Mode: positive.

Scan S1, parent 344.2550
mz:72.0811 height:45 annotation:C4H10N+
mz:86.0966 height:100 annotation:C5H12N+
mz:185.1650 height:72 annotation:C10H21N2O+ (C7H13NO3 lost)
mz:186.1684 height:4
mz:213.1600 height:24 annotation:C11H21N2O2+ (C6H13NO2 lost)
mz:245.1866 height:6 annotation:C12H25N2O3+ (C5H9NO lost)
Result: Tentatively Val-Leu-Ile, CCC(C)C(NC(=O)C(CC(C)C)NC(=O)C(N)C(C)C)C(=O)O or a related isomer (C17H33N3O4, [M+H]+). Likely class: Polypeptides. Estimated probability 0.52. RT = 164 s.
Structure candidates for C17H33N3O4 [M+H]+, most likely first: Val-Ile-Ile, CCC(C)C(NC(=O)C(NC(=O)C(N)C(C)C)C(C)CC)C(=O)O (0.06); Val-Ile-Leu, CCC(C)C(NC(=O)C(N)C(C)C)C(=O)NC(CC(C)C)C(=O)O (0.04); Val-Leu-Ile, CCC(C)C(NC(=O)C(CC(C)C)NC(=O)C(N)C(C)C)C(=O)O (0.03); other (0.87)

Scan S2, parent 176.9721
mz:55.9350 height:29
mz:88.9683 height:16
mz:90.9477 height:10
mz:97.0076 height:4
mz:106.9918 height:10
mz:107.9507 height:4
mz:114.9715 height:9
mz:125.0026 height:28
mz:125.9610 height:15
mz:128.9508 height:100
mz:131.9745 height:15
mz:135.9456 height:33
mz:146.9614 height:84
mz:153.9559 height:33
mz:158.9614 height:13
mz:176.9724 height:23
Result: Reads as inorganic or metal-containing ion. Estimated probability 0.80. RT = 164 s

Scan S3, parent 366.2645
mz:58.0657 height:12 annotation:C3H8N+
mz:70.0655 height:3 annotation:C4H8N+
mz:72.0811 height:10 annotation:C4H10N+
mz:81.0701 height:2 annotation:C6H9+
mz:86.0967 height:9 annotation:C5H12N+
mz:91.0543 height:45 annotation:C7H7+
mz:95.0857 height:2 annotation:C7H11+
mz:110.0715 height:4
mz:131.0851 height:2 annotation:C10H11+
mz:157.1340 height:3
mz:223.1461 height:2
mz:274.2011 height:17 annotation:C14H28NO4+ (C7H8 lost)
mz:311.2009 height:7
mz:312.2047 height:6
mz:329.2125 height:7
mz:330.2161 height:2
mz:348.2582 height:2
mz:366.2657 height:100 annotation:precursor
Result: Tentative composition C21H36NO4+. Estimated probability 0.89. RT = 165 s

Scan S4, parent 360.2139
mz:70.0654 height:5 annotation:C4H8N+
mz:86.0966 height:57 annotation:C5H12N+
mz:88.0394 height:5 annotation:C3H6NO2+
mz:132.1023 height:10 annotation:C6H14NO2+
mz:141.1021 height:5 annotation:C7H13N2O+
mz:143.1179 height:5 annotation:C7H15N2O+
mz:156.1021 height:6 annotation:C8H14NO2+
mz:183.1131 height:8 annotation:C9H15N2O2+ (C7H15NO4 lost)
mz:201.1236 height:100 annotation:C9H17N2O3+ (C7H13NO3 lost)
mz:202.1261 height:5
mz:229.1188 height:16 annotation:C10H17N2O4+ (C6H13NO2 lost)
Result: Tentatively Asp-Leu-Ile, CCC(C)C(NC(=O)C(CC(C)C)NC(=O)C(N)CC(=O)O)C(=O)O or a related isomer (C16H29N3O6, [M+H]+). Estimated probability 0.51. RT = 166 s.
Structure candidates for C16H29N3O6 [M+H]+, most likely first: Asp-Ile-Ile, CCC(C)C(NC(=O)C(NC(=O)C(N)CC(=O)O)C(C)CC)C(=O)O (0.11); Asp-Leu-Ile, CCC(C)C(NC(=O)C(CC(C)C)NC(=O)C(N)CC(=O)O)C(=O)O (0.08); Asp-Leu-Leu, CC(C)CC(NC(=O)C(CC(C)C)NC(=O)C(N)CC(=O)O)C(=O)O (0.07); Asp-Ile-Leu, CCC(C)C(NC(=O)C(N)CC(=O)O)C(=O)NC(CC(C)C)C(=O)O (0.07); other (0.67)

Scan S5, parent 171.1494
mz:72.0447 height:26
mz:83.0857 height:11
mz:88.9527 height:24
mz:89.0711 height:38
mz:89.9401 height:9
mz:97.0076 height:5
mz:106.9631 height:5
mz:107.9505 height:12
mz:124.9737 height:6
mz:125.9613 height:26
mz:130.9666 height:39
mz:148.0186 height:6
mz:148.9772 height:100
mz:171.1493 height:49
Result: Tentative composition C9H19N2O+. Some main peaks are unassigned, so the spectrum may be mixed. RT = 166 s

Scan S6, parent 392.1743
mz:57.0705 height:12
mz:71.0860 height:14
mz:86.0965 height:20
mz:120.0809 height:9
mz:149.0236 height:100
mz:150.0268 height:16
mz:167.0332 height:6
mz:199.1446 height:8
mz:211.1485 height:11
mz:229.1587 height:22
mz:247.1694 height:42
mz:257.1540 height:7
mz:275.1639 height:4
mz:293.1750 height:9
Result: Small ions: 120.0809 C8H10N+, 86.0965 C5H12N+, 71.0860 C5H11+, 57.0705 C4H9+. Possible markers: 86.0965 (leucine or isoleucine immonium). RT = 166 s

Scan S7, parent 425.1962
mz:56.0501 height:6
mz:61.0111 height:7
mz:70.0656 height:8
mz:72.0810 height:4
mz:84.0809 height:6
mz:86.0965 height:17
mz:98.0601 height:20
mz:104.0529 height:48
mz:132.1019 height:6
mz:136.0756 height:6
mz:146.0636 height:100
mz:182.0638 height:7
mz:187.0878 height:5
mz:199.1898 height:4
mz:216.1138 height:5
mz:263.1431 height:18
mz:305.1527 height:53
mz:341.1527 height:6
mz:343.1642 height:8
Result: Precursor loses C6H10O5 to 263.1431. Small ions: 136.0756 C8H10NO+, 132.1019 C6H14NO2+, 98.0601 C5H8NO+, 86.0965 C5H12N+, 84.0809 C5H10N+, 70.0656 C4H8N+, 56.0501 C3H6N+. Possible markers: 86.0965 (leucine or isoleucine immonium). RT = 167 s

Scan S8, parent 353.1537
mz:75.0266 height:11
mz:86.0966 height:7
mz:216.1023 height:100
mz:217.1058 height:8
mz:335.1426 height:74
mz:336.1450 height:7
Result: Precursor loses H2O to 335.1426. Small ions: 86.0966 C5H12N+. Tentative formulas, best first: C17H25N2O4S+ (score 0.34, explains 74%). RT = 168 s

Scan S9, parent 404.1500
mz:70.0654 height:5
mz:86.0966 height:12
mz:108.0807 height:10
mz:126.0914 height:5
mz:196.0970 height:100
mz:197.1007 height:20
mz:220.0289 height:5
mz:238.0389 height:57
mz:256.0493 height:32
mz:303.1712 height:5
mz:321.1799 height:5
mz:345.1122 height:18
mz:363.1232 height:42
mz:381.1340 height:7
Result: Small ions: 108.0807 C7H10N+, 86.0966 C5H12N+, 70.0654 C4H8N+. RT = 168 s

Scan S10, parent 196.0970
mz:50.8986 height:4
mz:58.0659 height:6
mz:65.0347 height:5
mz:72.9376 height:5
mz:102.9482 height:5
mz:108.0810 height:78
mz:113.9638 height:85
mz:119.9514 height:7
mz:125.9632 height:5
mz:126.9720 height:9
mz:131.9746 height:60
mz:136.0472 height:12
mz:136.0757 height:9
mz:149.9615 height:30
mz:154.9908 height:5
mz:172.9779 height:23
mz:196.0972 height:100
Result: The ion is C10H14NO3+. A better scan would help confirm this. RT = 169 s

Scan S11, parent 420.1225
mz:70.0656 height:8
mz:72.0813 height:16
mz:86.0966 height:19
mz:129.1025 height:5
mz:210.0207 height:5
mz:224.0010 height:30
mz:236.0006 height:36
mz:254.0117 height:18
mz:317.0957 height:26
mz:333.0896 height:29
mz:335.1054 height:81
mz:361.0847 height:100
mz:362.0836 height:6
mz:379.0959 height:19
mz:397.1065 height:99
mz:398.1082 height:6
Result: Small ions: 86.0966 C5H12N+, 72.0813 C4H10N+, 70.0656 C4H8N+. Possible markers: 86.0966 (leucine or isoleucine immonium). RT = 169 s

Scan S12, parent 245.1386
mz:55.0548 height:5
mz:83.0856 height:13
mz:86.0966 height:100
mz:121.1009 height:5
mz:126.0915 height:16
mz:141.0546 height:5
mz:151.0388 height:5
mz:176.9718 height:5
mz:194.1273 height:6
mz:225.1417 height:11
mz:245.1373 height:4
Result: Precursor loses C6H10O5 to 83.0856. Small ions: 141.0546 C7H9O3+, 126.0915 C7H12NO+, 121.1009 C9H13+, 86.0966 C5H12N+, 83.0856 C6H11+. Possible markers: 86.0966 (leucine or isoleucine immonium). RT = 170 s

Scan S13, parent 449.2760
mz:70.0655 height:7 annotation:C4H8N+
mz:72.0811 height:2 annotation:C4H10N+
mz:82.9433 height:1
mz:83.0859 height:3 annotation:C6H11+
mz:84.0809 height:5 annotation:C5H10N+
mz:86.0966 height:9 annotation:C5H12N+
mz:95.0241 height:1 annotation:C4H3N2O+
mz:102.0548 height:1 annotation:C4H8NO2+
mz:108.0808 height:2 annotation:C7H10N+
mz:116.0706 height:2 annotation:C5H10NO2+
mz:120.0812 height:2 annotation:C8H10N+
mz:130.0862 height:2 annotation:C6H12NO2+
mz:150.0918 height:2 annotation:C9H12NO+
mz:150.1495 height:1
mz:168.1021 height:17 annotation:C9H14NO2+
mz:180.1021 height:2 annotation:C10H14NO2+
mz:195.1137 height:3 annotation:C10H15N2O2+
mz:261.1596 height:14 annotation:C15H21N2O2+ (C8H16N2O3 lost)
mz:263.1404 height:2 annotation:C14H19N2O3+ (C9H18N2O2 lost)
mz:279.1685 height:14
mz:303.1690 height:2
mz:324.1915 height:11 annotation:C16H26N3O4+ (C7H11NO lost)
mz:386.2439 height:24 annotation:C22H32N3O3+ (CH5NO2 lost)
mz:449.2765 height:100 annotation:precursor
Result: Tentative composition C23H37N4O5+. A better scan would help confirm this. Estimated probability 0.72. RT = 171 s

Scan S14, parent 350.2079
mz:70.0655 height:11 annotation:C4H8N+
mz:72.0811 height:6 annotation:C4H10N+
mz:81.0701 height:4 annotation:C6H9+
mz:86.0965 height:100 annotation:C5H12N+
mz:91.0541 height:5 annotation:C7H7+
mz:110.0713 height:4 annotation:C5H8N3+
mz:120.0808 height:21 annotation:C8H10N+
mz:123.1169 height:4 annotation:C9H15+
mz:143.0945 height:15
mz:157.1336 height:91 annotation:C8H17N2O+ (C10H11NO3 lost)
mz:166.0867 height:20 annotation:C9H12NO2+ (C9H16N2O2 lost)
mz:185.1286 height:27 annotation:C9H17N2O2+ (C9H11NO2 lost)
mz:191.1173 height:4 annotation:C11H15N2O+ (C7H13NO3 lost)
mz:201.1239 height:13 annotation:C9H17N2O3+ (C9H11NO lost)
mz:202.1090 height:5
mz:250.1544 height:6 annotation:C13H20N3O2+ (C5H8O2 lost)
mz:269.1892 height:5
mz:332.2254 height:5
Result: Tentatively Ile-Ala-Phe, CCC(C)C(N)C(=O)NC(C)C(=O)NC(Cc1ccccc1)C(=O)O or a related isomer (C18H27N3O4, [M+H]+). Likely class: Polypeptides. Estimated probability 0.69. RT = 172 s.
Structure candidates for C18H27N3O4 [M+H]+, most likely first: Ile-Ala-Phe, CCC(C)C(N)C(=O)NC(C)C(=O)NC(Cc1ccccc1)C(=O)O (0.69); Leu-Ala-Phe, CC(C)CC(N)C(=O)NC(C)C(=O)NC(Cc1ccccc1)C(=O)O (0.06); other (0.25)

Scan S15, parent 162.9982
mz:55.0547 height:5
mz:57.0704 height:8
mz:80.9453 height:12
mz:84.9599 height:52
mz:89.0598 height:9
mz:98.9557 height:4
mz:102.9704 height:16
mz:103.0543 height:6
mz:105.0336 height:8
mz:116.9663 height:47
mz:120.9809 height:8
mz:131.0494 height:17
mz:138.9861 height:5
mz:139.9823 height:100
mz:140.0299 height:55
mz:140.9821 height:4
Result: Reads as inorganic or metal-containing ion. A better scan would help confirm this. Estimated probability 0.78. RT = 173 s

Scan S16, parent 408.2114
mz:70.0655 height:20 annotation:C4H8N+
mz:72.0811 height:10 annotation:C4H10N+
mz:84.0442 height:9 annotation:C4H6NO+
mz:84.0809 height:6 annotation:C5H10N+
mz:85.1149 height:5
mz:86.0966 height:100 annotation:C5H12N+
mz:87.9232 height:6
mz:110.0718 height:6 annotation:C5H8N3+
mz:120.0808 height:85 annotation:C8H10N+
mz:129.1023 height:9 annotation:C6H13N2O+
mz:132.0801 height:6 annotation:C9H10N+
mz:132.1023 height:49 annotation:C6H14NO2+
mz:136.0753 height:6 annotation:C8H10NO+
mz:166.0863 height:9 annotation:C9H12NO2+
mz:167.0903 height:5
mz:178.8701 height:5
mz:182.8499 height:5
mz:186.0911 height:9 annotation:C12H12NO+
mz:187.0374 height:6
mz:231.1131 height:29 annotation:C13H15N2O2+ (C7H15NO4 lost)
mz:249.1237 height:26 annotation:C13H17N2O3+ (C7H13NO3 lost)
mz:408.2069 height:44
Result: Tentatively Glu-Ile-Phe, CCC(C)C(NC(=O)C(N)CCC(=O)O)C(=O)NC(Cc1ccccc1)C(=O)O or a related isomer (C20H29N3O6, [M+H]+). Likely class: Polypeptides. Estimated probability 0.52. RT = 175 s.
Structure candidates for C20H29N3O6 [M+H]+, most likely first: Glu-Phe-Ile, CCC(C)C(NC(=O)C(Cc1ccccc1)NC(=O)C(N)CCC(=O)O)C(=O)O (0.10); Glu-Ile-Phe, CCC(C)C(NC(=O)C(N)CCC(=O)O)C(=O)NC(Cc1ccccc1)C(=O)O (0.07); other (0.83)

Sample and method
Sample origin: Rattus norvegicus
Mass spectrometer: maXis
Preparation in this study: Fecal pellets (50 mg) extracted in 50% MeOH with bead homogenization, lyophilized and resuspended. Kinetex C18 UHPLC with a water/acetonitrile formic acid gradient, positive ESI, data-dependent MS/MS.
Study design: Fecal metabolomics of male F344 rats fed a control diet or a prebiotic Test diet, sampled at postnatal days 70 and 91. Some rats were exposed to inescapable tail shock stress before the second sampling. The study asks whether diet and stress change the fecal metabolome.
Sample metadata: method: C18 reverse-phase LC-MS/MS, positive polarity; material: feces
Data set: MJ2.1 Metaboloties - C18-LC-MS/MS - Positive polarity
Tags: MJ2.1 metabolites
Repository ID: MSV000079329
